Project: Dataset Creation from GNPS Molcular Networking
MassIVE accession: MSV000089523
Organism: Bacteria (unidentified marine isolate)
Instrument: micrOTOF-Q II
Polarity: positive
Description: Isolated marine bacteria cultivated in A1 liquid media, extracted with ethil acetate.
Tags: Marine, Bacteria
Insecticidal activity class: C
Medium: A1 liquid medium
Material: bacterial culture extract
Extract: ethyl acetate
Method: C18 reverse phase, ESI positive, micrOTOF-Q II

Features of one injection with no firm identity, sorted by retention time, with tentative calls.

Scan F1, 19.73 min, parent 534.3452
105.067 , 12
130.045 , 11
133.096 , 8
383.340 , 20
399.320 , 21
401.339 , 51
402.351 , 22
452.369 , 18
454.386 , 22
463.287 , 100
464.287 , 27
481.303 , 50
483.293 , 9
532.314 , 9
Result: The ion is C27H52NO7S+. This scan alone may not settle the call. (p = 0.96).
Annotated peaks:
401.339 = C24H49O2S+
452.369 = C27H50NO4+ (loss of H2O3S)
454.386 = C27H52NO4+ (loss of SO3)
463.287 = C27H43O4S+ (loss of H9NO3)

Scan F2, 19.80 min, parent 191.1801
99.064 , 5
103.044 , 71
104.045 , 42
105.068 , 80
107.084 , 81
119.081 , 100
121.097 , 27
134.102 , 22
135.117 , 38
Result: Ion formula probably C14H23+. Much of the strong signal is not assigned to this ion.

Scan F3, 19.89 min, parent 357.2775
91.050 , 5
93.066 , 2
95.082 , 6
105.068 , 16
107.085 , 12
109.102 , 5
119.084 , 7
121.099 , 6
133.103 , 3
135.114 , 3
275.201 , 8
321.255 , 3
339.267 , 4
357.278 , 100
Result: Ion formula probably C24H37O2+. (p = 0.59).
Annotated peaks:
105.068 = C8H9+
107.085 = C8H11+
109.102 = C8H13+
119.084 = C9H11+
121.099 = C9H13+
135.114 = C10H15+
275.201 = C18H27O2+ (loss of C6H10)
321.255 = C24H33+ (loss of 2 H2O)
339.267 = C24H35O+ (loss of H2O)
357.278 = C24H37O2+ precursor

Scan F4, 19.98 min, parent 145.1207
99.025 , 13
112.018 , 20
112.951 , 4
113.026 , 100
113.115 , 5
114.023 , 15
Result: Ion formula probably C8H17O2+. This scan alone may not settle the call. Much of the strong signal is not assigned to this ion.

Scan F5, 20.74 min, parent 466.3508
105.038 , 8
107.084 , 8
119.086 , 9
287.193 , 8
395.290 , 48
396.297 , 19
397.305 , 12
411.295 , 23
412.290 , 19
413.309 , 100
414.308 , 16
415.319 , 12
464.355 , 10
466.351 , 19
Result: Ion formula probably C27H48NO5+. (p = 0.76).
Annotated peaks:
107.084 = C8H11+
119.086 = C9H11+
395.290 = C27H39O2+ (loss of H9NO3)
466.351 = C27H48NO5+ precursor

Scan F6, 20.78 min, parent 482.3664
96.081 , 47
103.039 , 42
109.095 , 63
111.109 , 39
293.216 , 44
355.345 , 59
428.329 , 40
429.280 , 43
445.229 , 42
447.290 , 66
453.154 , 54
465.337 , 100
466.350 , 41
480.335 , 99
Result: Neutral losses: NH3 to 465.337, 3 H2O to 428.329.

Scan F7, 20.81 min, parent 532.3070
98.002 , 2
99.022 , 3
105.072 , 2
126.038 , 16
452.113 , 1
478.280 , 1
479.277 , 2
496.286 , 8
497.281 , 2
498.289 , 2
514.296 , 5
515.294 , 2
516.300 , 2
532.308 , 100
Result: Neutral losses: H2O to 514.296, 2 H2O to 496.286.

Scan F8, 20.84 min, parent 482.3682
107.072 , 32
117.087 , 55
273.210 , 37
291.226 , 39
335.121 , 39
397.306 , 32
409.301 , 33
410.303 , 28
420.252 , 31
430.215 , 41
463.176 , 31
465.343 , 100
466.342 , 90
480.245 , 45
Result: Neutral losses: NH3 to 465.343.

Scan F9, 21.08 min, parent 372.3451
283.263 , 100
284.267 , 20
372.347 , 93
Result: Ion formula probably C22H46NO3+. (p = 0.75).
Annotated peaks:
283.263 = C18H35O2+ (loss of C4H11NO)
372.347 = C22H46NO3+ precursor

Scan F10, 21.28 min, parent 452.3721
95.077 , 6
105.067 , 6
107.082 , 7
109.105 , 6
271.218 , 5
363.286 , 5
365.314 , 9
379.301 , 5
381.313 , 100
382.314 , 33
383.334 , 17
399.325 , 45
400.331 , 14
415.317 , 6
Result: Ion formula probably C27H50NO4+. (p = 0.66).
Possible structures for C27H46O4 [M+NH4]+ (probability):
7alpha,12alpha,24-trihydroxy-5beta-cholestan-3-one, CC(C)C(O)CCC(C)C1CCC2C3C(O)CC4CC(=O)CCC4(C)C3CC(O)C12C (4%)
5alpha-Cholest-25-ene-3alpha,7alpha,12alpha,26-tetrol, CC(=CO)CCCC(C)C1CCC2C3C(O)CC4CC(O)CCC4(C)C3CC(O)C12C (4%)
3alpha,12alpha,25-Trihydroxy-5beta-cholestan-7-one, CC(CCCC(C)(C)O)C1CCC2C3C(=O)CC4CC(O)CCC4(C)C3CC(O)C12C (3%)
none of these (89%)
Annotated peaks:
363.286 = C23H39O3+ (loss of C4H11NO)
381.313 = C27H41O+ (loss of H9NO3)
399.325 = C27H43O2+ (loss of 2 H2O + NH3)

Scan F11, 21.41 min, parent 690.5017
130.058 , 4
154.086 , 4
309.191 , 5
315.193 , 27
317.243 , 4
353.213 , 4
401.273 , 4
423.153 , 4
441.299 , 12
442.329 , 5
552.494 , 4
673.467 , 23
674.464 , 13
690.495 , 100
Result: Neutral losses: NH3 to 673.467.

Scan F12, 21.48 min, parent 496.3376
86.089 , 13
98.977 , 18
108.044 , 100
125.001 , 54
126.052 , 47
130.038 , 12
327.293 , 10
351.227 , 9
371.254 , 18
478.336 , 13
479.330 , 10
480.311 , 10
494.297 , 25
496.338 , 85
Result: Unassigned.

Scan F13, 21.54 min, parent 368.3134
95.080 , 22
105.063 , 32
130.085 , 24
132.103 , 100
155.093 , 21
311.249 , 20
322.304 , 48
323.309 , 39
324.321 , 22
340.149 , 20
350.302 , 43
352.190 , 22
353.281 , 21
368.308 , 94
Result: Neutral losses: H2O to 350.302, CO2 to 324.321, CH2O2 to 322.304.

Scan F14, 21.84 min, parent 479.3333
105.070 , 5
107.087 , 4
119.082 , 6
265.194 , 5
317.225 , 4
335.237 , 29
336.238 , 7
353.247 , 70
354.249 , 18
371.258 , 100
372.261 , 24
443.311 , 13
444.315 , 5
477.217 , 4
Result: Ion C28H47O6+, likely [M+H]+ of C28H46O6; structure open. Much of the strong signal is not assigned to this ion.

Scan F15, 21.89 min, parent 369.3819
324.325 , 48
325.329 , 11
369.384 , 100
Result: [M+H]+ of C23H48N2O; probably Stearamidopropyl dimethylamine, CCCCCCCCCCCCCCCCCC(=O)NCCCN(C)C or a near isomer. (p = 0.80).
Possible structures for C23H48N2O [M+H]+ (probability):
Stearamidopropyl dimethylamine, CCCCCCCCCCCCCCCCCC(=O)NCCCN(C)C (80%)
none of these (20%)
Annotated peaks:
324.325 = C21H42NO+ (loss of C2H7N)
369.384 = C23H49N2O+ precursor

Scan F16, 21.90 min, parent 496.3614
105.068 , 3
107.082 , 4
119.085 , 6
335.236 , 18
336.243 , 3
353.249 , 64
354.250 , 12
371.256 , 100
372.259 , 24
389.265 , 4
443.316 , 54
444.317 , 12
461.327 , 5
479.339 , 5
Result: Ion C28H50NO6+, likely [M+NH4]+ of C28H46O6; structure open. Much of the strong signal is not assigned to this ion.

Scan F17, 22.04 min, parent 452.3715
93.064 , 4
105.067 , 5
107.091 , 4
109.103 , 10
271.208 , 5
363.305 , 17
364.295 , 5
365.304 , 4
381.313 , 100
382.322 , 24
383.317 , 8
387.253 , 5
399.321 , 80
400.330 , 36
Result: Ion formula probably C27H50NO4+. (p = 0.66).
Possible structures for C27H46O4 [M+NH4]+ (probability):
7alpha,12alpha,24-trihydroxy-5beta-cholestan-3-one, CC(C)C(O)CCC(C)C1CCC2C3C(O)CC4CC(=O)CCC4(C)C3CC(O)C12C (4%)
5alpha-Cholest-25-ene-3alpha,7alpha,12alpha,26-tetrol, CC(=CO)CCCC(C)C1CCC2C3C(O)CC4CC(O)CCC4(C)C3CC(O)C12C (4%)
3alpha,12alpha,25-Trihydroxy-5beta-cholestan-7-one, CC(CCCC(C)(C)O)C1CCC2C3C(=O)CC4CC(O)CCC4(C)C3CC(O)C12C (3%)
none of these (89%)
Annotated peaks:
363.305 = C27H39+ (loss of H11NO4)
365.304 = C23H41O3+ (loss of C4H9NO)
381.313 = C27H41O+ (loss of H9NO3)
399.321 = C27H43O2+ (loss of 2 H2O + NH3)

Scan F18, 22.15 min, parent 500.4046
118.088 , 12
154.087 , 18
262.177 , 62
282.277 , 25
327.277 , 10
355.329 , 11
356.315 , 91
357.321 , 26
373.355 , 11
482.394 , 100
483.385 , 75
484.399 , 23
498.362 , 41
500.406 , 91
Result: Neutral losses: H2O to 482.394. Formula candidates: C32H54NO3+ (score 0.55, explains 72%). Assuming C32H54NO3+: assigned ions: 483.385 C32H51O3+, 482.394 C32H52NO2+, 356.315 C21H42NO3+, 282.277 C18H36NO+, 262.177 C16H24NO2+, 154.087 C8H12NO2+.

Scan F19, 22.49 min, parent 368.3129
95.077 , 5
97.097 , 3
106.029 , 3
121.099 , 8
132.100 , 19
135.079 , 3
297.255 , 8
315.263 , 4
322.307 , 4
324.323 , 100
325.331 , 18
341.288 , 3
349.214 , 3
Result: Neutral losses: CO2 to 324.323. Formula candidates: C22H42NO3+ (score 0.52, explains 61%). If right, neutral C22H41NO3, [M+H]+. Assuming C22H42NO3+: peaks explained: 324.323 C21H42NO+, 297.255 C22H33+, 132.100 C6H14NO2+, 121.099 C9H13+.

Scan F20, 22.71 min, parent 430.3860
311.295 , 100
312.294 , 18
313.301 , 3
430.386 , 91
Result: Formula candidates: C25H52NO4+ (score 0.14, explains 36%).

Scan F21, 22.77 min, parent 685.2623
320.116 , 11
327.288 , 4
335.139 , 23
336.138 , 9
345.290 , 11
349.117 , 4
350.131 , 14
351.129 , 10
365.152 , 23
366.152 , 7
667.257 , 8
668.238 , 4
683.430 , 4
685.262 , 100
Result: Formula candidates: C34H41N2O13+ (score 0.11, explains 87%).

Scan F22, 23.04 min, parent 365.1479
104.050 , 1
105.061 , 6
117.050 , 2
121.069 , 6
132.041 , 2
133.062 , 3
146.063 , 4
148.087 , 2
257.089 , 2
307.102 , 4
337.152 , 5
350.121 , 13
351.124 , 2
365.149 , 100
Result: Ion C21H21N2O4+, likely [M+H]+ of C21H20N2O4; structure open. This scan alone may not settle the call. (p = 0.86).
Annotated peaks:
104.050 = C7H6N+
133.062 = C9H9O+
257.089 = C14H13N2O3+
337.152 = C20H21N2O3+ (loss of CO)
365.149 = C21H21N2O4+ precursor

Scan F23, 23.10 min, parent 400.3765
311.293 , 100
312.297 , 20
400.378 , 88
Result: [M]+ of C24H50NO3; a weak lead is 2-hydroxyethyl-dimethyl-(2-octadecanoyloxyethyl)azanium, CCCCCCCCCCCCCCCCCC(=O)OCC[N+](C)(C)CCO or something close to it. (p = 0.59).
Possible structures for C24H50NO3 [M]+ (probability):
2-hydroxyethyl-dimethyl-(2-octadecanoyloxyethyl)azanium, CCCCCCCCCCCCCCCCCC(=O)OCC[N+](C)(C)CCO (59%)
none of these (41%)
Annotated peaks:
311.293 = C20H39O2+ (loss of C4H11NO)
400.378 = C24H50NO3+ precursor

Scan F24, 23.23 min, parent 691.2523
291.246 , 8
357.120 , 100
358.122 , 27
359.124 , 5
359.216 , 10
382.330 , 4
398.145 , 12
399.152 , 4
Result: Ion C40H36N4NaO6+, likely [2M+Na]+ of C20H18N2O3; structure open. Another ion of the same compound would help confirm this. (p = 0.78)

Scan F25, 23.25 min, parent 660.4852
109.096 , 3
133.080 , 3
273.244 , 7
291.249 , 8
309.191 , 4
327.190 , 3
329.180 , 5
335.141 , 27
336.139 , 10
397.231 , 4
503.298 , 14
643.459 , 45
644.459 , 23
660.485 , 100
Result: Ion formula probably C32H70NO12+. Likely class: Organooxygen compounds. This scan alone may not settle the call. (p = 0.77).
Annotated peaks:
291.249 = C16H35O4+
309.191 = C14H29O7+
327.190 = C21H27O3+
329.180 = C13H29O9+
643.459 = C32H67O12+ (loss of NH3)
644.459 = C31H66NO12+ (loss of CH4)
660.485 = C32H70NO12+ precursor

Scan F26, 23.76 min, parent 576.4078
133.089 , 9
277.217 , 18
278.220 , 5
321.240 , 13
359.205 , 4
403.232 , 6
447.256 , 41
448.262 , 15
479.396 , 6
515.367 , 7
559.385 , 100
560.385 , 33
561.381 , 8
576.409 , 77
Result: Tentatively Anapoe-X-114, CC(C)(C)CC(C)(C)c1ccc(OCCOCCOCCOCCOCCOCCOCCOCCO)cc1 (C30H54O9, [M+NH4]+). (p = 0.61).
Possible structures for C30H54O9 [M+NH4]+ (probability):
Anapoe-X-114, CC(C)(C)CC(C)(C)c1ccc(OCCOCCOCCOCCOCCOCCOCCOCCO)cc1 (61%)
none of these (39%)
Annotated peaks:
277.217 = C18H29O2+
359.205 = C18H31O7+
403.232 = C20H35O8+
447.256 = C22H39O9+
479.396 = C26H55O7+ (loss of C4H3NO2)
559.385 = C30H55O9+ (loss of NH3)
576.409 = C30H58NO9+ precursor

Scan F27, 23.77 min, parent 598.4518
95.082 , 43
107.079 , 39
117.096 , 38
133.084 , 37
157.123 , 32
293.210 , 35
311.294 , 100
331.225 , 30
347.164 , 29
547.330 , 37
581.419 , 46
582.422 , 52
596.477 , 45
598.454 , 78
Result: Neutral losses: NH3 to 581.419.

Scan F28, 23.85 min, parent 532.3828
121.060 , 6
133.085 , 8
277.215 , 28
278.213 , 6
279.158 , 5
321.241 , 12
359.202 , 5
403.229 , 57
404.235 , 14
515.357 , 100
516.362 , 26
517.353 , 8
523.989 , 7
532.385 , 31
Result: Tentatively CC(C)(C)CC(C)(C)c1ccc(OCCOCCOCCOCCOCCOCCOCCO)cc1 (C28H50O8, [M+NH4]+). Likely class: Benzene and substituted derivatives. (p = 0.62).
Possible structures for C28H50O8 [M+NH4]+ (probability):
CC(C)(C)CC(C)(C)c1ccc(OCCOCCOCCOCCOCCOCCOCCO)cc1 (62%)
CCCCCC(C)(C)c1ccc(OCCOCCOCCOCCOCCOCCOCCO)cc1 (3%)
none of these (35%)
Annotated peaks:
277.215 = C18H29O2+
278.213 = C17H28NO2+
279.158 = C16H23O4+
359.202 = C18H31O7+
403.229 = C20H35O8+
515.357 = C28H51O8+ (loss of NH3)
532.385 = C28H54NO8+ precursor

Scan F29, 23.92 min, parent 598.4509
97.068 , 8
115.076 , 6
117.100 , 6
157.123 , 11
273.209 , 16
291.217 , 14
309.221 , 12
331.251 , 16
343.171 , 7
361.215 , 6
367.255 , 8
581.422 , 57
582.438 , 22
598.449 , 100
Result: Ion formula probably C30H64NO10+. Another ion of the same compound would help confirm this. (p = 0.72).
Annotated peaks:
115.076 = C6H11O2+
157.123 = C9H17O2+
291.217 = C15H31O5+
309.221 = C22H29O+
581.422 = C30H61O10+ (loss of NH3)
598.449 = C30H64NO10+ precursor
